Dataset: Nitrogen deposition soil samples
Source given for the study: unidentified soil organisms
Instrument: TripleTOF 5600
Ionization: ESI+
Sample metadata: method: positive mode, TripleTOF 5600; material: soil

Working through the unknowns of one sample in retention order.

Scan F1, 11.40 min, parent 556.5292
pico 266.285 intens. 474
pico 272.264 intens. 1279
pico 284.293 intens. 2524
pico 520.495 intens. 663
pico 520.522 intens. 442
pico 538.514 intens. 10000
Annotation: Composition C34H70NO4+; not identified further.

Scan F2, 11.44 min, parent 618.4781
pico 201.111 intens. 801 C10H17O4+
pico 283.264 intens. 3455 C18H35O2+
pico 291.232 intens. 1239 C19H31O2+
pico 334.238 intens. 4553 C20H32NO3+
pico 352.251 intens. 1969 C17H38NO4S+
pico 600.467 intens. 7207 C34H66NO5S+ (H2O lost)
pico 600.503 intens. 890
pico 601.322 intens. 594
pico 601.386 intens. 792
pico 618.477 intens. 10000 C34H68NO6S+ precursor
Annotation: Best ion formula, uncertain: C34H68NO6S+. This scan alone may not settle the call. (p = 0.77)

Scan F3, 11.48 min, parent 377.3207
pico 69.072 intens. 5981
pico 81.070 intens. 3125 C6H9+
pico 83.086 intens. 2605 C6H11+
pico 157.102 intens. 2112 C12H13+
pico 237.165 intens. 1965 C18H21+
pico 251.186 intens. 2428
pico 252.182 intens. 2595
pico 253.197 intens. 1869 C19H25+
pico 293.225 intens. 2098 C22H29+ (C6H12 lost)
pico 377.317 intens. 10000 C28H41+ precursor
Annotation: Best ion formula, uncertain: C28H41+. (p = 0.79)

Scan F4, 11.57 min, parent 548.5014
pico 107.050 intens. 10000 C7H7O+
pico 121.061 intens. 1474
pico 149.059 intens. 9648 C9H9O2+
pico 163.111 intens. 855
pico 167.068 intens. 3896
pico 419.341 intens. 5029
pico 419.362 intens. 4116
pico 475.393 intens. 1947
pico 475.408 intens. 2190
pico 475.430 intens. 730
Annotation: Likely Irganox 1076, CCCCCCCCCCCCCCCCCCOC(=O)CCc1cc(C(C)(C)C)c(O)c(C(C)(C)C)c1 or a close isomer (C35H62O3, [M+NH4]+). Likely class: Fatty Acyls. This scan alone may not settle the call. (p = 0.72).
Structure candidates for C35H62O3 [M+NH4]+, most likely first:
  Irganox 1076, CCCCCCCCCCCCCCCCCCOC(=O)CCc1cc(C(C)(C)C)c(O)c(C(C)(C)C)c1: 72%
  octadecyl 3-(2,3-ditert-butyl-4-hydroxyphenyl)propanoate, CCCCCCCCCCCCCCCCCCOC(=O)CCc1ccc(O)c(C(C)(C)C)c1C(C)(C)C: 3%
  something else: 25%

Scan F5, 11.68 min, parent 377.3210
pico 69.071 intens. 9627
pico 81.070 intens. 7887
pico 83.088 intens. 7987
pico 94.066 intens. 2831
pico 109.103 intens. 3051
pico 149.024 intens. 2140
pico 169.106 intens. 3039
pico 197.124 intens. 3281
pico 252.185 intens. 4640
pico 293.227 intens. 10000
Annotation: Best ion formula, uncertain: C28H41+.

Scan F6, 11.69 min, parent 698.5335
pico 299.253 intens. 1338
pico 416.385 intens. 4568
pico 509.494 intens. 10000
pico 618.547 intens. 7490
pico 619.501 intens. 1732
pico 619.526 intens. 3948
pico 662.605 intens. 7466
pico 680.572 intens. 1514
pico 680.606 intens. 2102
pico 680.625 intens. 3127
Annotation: Best ion formula, uncertain: C36H77NO9P+.

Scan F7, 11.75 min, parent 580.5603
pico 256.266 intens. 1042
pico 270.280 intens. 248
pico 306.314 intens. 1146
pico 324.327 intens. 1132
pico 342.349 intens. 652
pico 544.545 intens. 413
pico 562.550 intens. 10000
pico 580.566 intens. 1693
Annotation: Composition C37H74NO3+; not identified further.

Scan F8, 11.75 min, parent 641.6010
pico 105.069 intens. 2487 C8H9+
pico 358.285 intens. 768
pico 358.311 intens. 10000 C24H40NO+
pico 375.337 intens. 3364 C24H43N2O+
pico 386.338 intens. 9575
pico 403.367 intens. 1467 C26H47N2O+
pico 557.266 intens. 767
pico 562.553 intens. 770 C37H72NO2+ (C5H5N lost)
pico 623.477 intens. 1621
pico 641.599 intens. 8403 C42H77N2O2+ precursor
Annotation: C42H77N2O2+; most likely C42H76N2O2 as [M+H]+. No structure assigned. (p = 0.87).
Structure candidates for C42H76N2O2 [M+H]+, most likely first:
  CCCCCCCCCCCCCCCCCC(=O)NCc1cccc(CNC(=O)CCCCCCCCCCCCCCC)c1 (in silico): 21%
  something else: 79%

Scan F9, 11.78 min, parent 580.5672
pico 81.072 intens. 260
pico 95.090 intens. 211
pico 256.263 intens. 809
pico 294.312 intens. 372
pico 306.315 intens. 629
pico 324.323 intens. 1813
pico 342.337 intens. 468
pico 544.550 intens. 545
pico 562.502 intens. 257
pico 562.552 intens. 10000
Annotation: Composition C37H74NO3+; not identified further. This scan alone may not settle the call.

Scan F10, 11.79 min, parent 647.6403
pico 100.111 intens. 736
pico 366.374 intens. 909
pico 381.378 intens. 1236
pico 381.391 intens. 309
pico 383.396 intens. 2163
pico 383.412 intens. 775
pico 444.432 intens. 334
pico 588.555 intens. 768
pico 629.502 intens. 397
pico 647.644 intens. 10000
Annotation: Best ion formula, uncertain: C42H83N2O2+. This scan alone may not settle the call.

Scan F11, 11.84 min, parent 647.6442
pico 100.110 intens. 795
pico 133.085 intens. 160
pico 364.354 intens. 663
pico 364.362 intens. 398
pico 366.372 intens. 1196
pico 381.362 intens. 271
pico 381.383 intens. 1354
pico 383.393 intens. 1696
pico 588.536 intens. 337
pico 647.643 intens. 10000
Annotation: Best ion formula, uncertain: C42H83N2O2+. This scan alone may not settle the call.

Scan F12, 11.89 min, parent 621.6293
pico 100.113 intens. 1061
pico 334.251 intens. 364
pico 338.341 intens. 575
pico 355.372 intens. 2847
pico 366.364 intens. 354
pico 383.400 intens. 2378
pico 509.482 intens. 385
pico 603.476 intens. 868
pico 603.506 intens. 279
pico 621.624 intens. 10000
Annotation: Candidate ion formulas, none certain: C40H81N2O2+ 0.44. Fragments with one fitting formula: 100.113 C6H14N+.

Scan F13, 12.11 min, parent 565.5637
pico 277.232 intens. 586
pico 281.299 intens. 2185
pico 282.281 intens. 8643 C18H36NO+
pico 299.305 intens. 2742 C18H39N2O+
pico 309.323 intens. 3157
pico 310.312 intens. 7153 C20H40NO+
pico 310.344 intens. 744
pico 327.337 intens. 2930 C20H43N2O+
pico 395.186 intens. 420
pico 565.564 intens. 10000 C36H73N2O2+ precursor
Annotation: Likely N-[2-(hexadecanoylamino)ethyl]octadecanamide, CCCCCCCCCCCCCCCCCC(=O)NCCNC(=O)CCCCCCCCCCCCCCC or a close isomer (C36H72N2O2, [M+H]+). Likely class: Fatty Acyls. (p = 0.73).
Structure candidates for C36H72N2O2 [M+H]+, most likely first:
  N-[2-(hexadecanoylamino)ethyl]octadecanamide, CCCCCCCCCCCCCCCCCC(=O)NCCNC(=O)CCCCCCCCCCCCCCC: 73%
  something else: 27%

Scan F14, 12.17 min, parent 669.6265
pico 105.070 intens. 2130 C8H9+
pico 120.085 intens. 285
pico 385.331 intens. 680
pico 386.340 intens. 10000 C26H44NO+
pico 387.336 intens. 511 C25H43N2O+
pico 388.345 intens. 1877
pico 403.362 intens. 1565
pico 403.384 intens. 348
pico 669.635 intens. 3699 C44H81N2O2+ precursor
Annotation: Tentatively CCCCCCCCCCCCCCCCCC(=O)NCc1cccc(CNC(=O)CCCCCCCCCCCCCCCCC)c1 or a related isomer (C44H80N2O2, [M+H]+). (p = 0.59).
Structure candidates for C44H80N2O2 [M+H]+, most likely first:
  CCCCCCCCCCCCCCCCCC(=O)NCc1cccc(CNC(=O)CCCCCCCCCCCCCCCCC)c1: 59%
  something else: 41%

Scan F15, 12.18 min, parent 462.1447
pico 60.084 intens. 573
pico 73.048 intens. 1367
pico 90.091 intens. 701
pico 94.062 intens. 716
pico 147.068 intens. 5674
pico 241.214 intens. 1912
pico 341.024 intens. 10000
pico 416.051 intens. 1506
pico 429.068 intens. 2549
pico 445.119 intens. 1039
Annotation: Reads as siloxane background ion. (p = 0.95)

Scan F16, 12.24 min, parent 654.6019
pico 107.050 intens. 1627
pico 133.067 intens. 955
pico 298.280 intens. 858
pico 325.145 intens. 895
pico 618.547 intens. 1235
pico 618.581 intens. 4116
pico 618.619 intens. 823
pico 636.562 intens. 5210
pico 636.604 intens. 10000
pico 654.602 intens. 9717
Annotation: Best ion formula, uncertain: C40H80NO5+.

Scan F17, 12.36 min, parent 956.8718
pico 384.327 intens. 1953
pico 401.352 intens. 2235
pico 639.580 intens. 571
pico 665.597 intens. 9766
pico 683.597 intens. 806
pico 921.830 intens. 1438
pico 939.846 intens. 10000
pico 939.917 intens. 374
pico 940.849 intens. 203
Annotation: Precursor loses NH3 to 939.846, H2O + NH3 to 921.830.

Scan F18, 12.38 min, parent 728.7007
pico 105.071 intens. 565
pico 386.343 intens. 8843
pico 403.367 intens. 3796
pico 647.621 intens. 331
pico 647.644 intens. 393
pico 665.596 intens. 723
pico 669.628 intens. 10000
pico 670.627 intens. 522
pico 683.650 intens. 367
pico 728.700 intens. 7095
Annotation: Precursor loses C3H9N to 669.628. Fragments with one fitting formula: 105.071 C8H9+.

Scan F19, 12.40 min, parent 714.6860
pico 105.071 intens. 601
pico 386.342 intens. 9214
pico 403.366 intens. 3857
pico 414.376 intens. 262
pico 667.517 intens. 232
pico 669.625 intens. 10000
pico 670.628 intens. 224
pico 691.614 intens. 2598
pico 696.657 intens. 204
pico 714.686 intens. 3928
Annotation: Candidate ion formulas, none certain: C46H88N3O2+ 0.44. Precursor loses C2H7N to 669.625. Fragments with one fitting formula: 105.071 C8H9+.

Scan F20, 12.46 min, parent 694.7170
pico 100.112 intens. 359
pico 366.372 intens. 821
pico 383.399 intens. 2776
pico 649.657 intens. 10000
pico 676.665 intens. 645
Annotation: Candidate ion formulas, none certain: C49H92N+ 0.12. Precursor loses C2H7N to 649.657.

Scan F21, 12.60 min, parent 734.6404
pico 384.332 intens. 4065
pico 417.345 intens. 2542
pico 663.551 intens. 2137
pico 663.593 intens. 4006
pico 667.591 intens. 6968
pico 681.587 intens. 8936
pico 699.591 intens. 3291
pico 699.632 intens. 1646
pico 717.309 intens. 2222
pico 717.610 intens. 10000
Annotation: Candidate ion formulas, none certain: C44H84N3O5+ 0.13. Precursor loses NH3 to 717.610.

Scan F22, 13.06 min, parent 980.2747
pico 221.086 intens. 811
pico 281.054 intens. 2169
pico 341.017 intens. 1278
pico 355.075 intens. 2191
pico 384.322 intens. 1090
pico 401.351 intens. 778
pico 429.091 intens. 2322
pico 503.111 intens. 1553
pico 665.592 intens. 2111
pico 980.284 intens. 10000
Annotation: Reads as siloxane background ion. (p = 0.95)

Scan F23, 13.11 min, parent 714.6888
pico 105.069 intens. 667 C8H9+
pico 385.329 intens. 374
pico 386.339 intens. 5298 C26H44NO+
pico 403.366 intens. 1744 C26H47N2O+
pico 414.371 intens. 4075 C28H48NO+
pico 431.397 intens. 1327 C28H51N2O+
pico 669.609 intens. 454
pico 669.628 intens. 673 C44H81N2O2+ (C2H7N lost)
pico 696.638 intens. 587
pico 697.655 intens. 10000
Annotation: C46H88N3O2+; most likely C46H84N2O2 as [M+NH4]+. No structure assigned. (p = 0.74).
Structure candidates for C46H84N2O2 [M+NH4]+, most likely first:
  CCCCCCCCCCCCCCCCCCCC(=O)NCc1cccc(CNC(=O)CCCCCCCCCCCCCCCCC)c1 (in silico): 16%
  something else: 84%

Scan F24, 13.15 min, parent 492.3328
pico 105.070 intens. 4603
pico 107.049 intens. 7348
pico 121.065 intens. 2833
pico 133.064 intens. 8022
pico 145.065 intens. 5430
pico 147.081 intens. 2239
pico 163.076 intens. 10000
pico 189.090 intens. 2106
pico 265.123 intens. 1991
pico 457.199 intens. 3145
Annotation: Fragments with one fitting formula: 105.070 C8H9+.

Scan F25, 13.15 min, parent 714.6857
pico 105.070 intens. 723 C8H9+
pico 386.341 intens. 4841 C26H44NO+
pico 401.342 intens. 252
pico 403.367 intens. 2294 C26H47N2O+
pico 414.375 intens. 4507 C28H48NO+
pico 415.363 intens. 234
pico 431.397 intens. 1311 C28H51N2O+
pico 669.626 intens. 1769 C44H81N2O2+ (C2H7N lost)
pico 696.652 intens. 1011
pico 697.657 intens. 10000 C46H85N2O2+ (NH3 lost)
Annotation: C46H88N3O2+; most likely C46H84N2O2 as [M+NH4]+. No structure assigned. (p = 0.74).
Structure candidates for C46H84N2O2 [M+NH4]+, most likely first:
  CCCCCCCCCCCCCCCCCCCC(=O)NCc1cccc(CNC(=O)CCCCCCCCCCCCCCCCC)c1 (in silico): 16%
  something else: 84%

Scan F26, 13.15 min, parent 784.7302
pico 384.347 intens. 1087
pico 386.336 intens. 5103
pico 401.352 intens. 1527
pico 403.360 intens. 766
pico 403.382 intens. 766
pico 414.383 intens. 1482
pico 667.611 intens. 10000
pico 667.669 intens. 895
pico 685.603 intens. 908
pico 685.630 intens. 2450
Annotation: No annotation.

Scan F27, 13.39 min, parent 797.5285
pico 113.107 intens. 506
pico 195.006 intens. 2510
pico 413.194 intens. 430
pico 537.499 intens. 1287 C36H66NaO+
pico 603.531 intens. 1169
pico 625.515 intens. 1785
pico 723.596 intens. 3127
pico 739.576 intens. 862
pico 739.592 intens. 431
pico 797.528 intens. 10000 C42H79NaO10P+ precursor
Annotation: Best ion formula, uncertain: C42H79NaO10P+. Likely class: Glycerophospholipids. (p = 0.76)

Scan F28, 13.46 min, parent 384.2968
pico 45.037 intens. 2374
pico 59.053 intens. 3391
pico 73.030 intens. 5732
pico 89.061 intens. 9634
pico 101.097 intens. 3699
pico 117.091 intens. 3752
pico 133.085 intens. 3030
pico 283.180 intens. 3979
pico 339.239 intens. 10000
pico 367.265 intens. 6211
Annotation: Precursor loses C2H7N to 339.239. Fragments with one fitting formula: 89.061 C4H9O2+, 73.030 C3H5O2+.

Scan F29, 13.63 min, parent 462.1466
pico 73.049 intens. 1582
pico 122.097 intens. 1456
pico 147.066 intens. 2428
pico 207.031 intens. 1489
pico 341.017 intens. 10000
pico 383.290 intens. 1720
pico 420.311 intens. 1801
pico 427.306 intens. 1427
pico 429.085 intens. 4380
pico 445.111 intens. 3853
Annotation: Reads as siloxane background ion. (p = 0.95)

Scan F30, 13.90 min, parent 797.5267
pico 113.107 intens. 304
pico 195.004 intens. 1616 C3H9NaO6P+
pico 552.488 intens. 353
pico 603.519 intens. 332 C35H71O7+
pico 603.539 intens. 480
pico 603.562 intens. 369
pico 625.520 intens. 1053
pico 723.599 intens. 1092
pico 739.599 intens. 1022
pico 797.529 intens. 10000 C42H79NaO10P+ precursor
Annotation: C42H79NaO10P+; most likely C42H79O10P as [M+Na]+. No structure assigned. Likely class: Glycerophospholipids. (p = 0.77)

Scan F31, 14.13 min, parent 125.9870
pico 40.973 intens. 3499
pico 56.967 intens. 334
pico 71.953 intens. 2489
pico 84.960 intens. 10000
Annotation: Reads as inorganic or metal-containing ion. This scan alone may not settle the call. (p = 0.77)

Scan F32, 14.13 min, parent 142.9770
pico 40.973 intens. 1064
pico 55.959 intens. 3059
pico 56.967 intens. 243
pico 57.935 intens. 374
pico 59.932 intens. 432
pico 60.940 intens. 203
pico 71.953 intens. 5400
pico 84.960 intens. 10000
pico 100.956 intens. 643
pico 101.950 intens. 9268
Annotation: Reads as inorganic or metal-containing ion. (p = 0.80)

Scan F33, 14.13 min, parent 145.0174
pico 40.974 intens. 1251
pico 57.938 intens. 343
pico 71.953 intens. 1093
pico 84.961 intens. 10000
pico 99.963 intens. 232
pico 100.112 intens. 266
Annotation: Reads as inorganic or metal-containing ion. (p = 0.80)

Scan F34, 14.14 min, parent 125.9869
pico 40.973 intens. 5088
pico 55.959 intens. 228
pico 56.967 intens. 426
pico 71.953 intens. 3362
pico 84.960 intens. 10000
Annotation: Reads as inorganic or metal-containing ion. (p = 0.80)
